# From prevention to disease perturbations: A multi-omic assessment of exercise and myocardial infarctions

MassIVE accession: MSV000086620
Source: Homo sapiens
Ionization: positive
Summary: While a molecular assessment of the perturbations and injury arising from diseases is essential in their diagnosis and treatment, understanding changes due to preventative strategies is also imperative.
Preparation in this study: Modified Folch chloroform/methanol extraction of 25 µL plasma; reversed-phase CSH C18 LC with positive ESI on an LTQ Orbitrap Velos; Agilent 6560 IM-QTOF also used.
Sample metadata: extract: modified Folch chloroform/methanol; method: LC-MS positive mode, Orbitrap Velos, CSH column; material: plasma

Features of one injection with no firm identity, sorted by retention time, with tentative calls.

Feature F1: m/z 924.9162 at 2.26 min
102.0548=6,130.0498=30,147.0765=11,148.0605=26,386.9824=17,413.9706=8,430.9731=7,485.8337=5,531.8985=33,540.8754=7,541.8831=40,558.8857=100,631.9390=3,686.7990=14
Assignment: By mass alone: 148.0605 C5H10NO4+, 147.0765 C5H11N2O3+, 130.0498 C5H8NO3+, 102.0548 C4H8NO2+.

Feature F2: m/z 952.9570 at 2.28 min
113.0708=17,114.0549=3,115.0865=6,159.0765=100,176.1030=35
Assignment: By mass alone: 159.0765 C6H11N2O3+, 115.0865 C5H11N2O+, 113.0708 C5H9N2O+.

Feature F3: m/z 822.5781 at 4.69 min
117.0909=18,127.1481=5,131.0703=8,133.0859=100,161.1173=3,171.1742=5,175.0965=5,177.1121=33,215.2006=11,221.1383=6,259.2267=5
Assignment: By mass alone: 133.0859 C6H13O3+, 131.0703 C6H11O3+, 117.0909 C6H13O2+.

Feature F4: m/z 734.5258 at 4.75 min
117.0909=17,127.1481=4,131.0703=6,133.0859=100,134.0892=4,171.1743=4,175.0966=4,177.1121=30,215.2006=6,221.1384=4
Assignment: By mass alone: 133.0859 C6H13O3+, 131.0703 C6H11O3+, 117.0909 C6H13O2+.

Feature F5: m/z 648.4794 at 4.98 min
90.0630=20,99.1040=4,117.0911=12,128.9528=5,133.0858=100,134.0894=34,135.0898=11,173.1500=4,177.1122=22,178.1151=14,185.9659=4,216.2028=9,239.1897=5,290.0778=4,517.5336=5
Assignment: Tentatively CCCCCCCCCOCCOCCOCCOCCOCCOCCOCCOCCOCCOCCOCCO (C31H64O12, [M+NH4]+). The selected precursor is its M+2 isotope peak.

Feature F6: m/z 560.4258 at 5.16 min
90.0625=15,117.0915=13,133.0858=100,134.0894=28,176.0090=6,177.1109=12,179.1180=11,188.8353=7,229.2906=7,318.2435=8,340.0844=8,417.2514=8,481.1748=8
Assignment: By mass alone: 133.0858 C6H13O3+, 117.0915 C6H13O2+.

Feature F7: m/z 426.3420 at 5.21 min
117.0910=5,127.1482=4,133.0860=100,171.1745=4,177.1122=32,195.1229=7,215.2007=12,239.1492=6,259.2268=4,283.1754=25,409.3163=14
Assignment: Tentatively CCCCCCCCCOCCOCCOCCOCCOCCOCCO (C21H44O7, [M+NH4]+). Likely class: Organooxygen compounds.
Ranked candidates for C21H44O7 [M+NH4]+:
  CCCCCCCCCOCCOCCOCCOCCOCCOCCO: 0.53
  CC(C)CCCCCCOCCOCCOCCOCCOCCOCCO (in silico): 0.03
  none of these: 0.44
Peaks:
  117.0910: C6H13O2+
  127.1482: C9H19+
  133.0860: C6H13O3+
  171.1745: C11H23O+
  177.1122: C8H17O4+
  195.1229: C8H19O5+
  215.2007: C13H27O2+
  239.1492: C10H23O6+
  283.1754: C12H27O7+
  409.3163: C21H45O7+ loss of NH3

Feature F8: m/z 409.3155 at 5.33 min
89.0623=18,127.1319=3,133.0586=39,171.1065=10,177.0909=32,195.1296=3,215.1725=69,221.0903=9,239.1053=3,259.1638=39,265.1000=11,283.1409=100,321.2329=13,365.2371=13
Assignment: Composition C21H45O7+; not identified further. This ion alone may not settle the call. Some main peaks are unassigned, so the spectrum may be mixed.
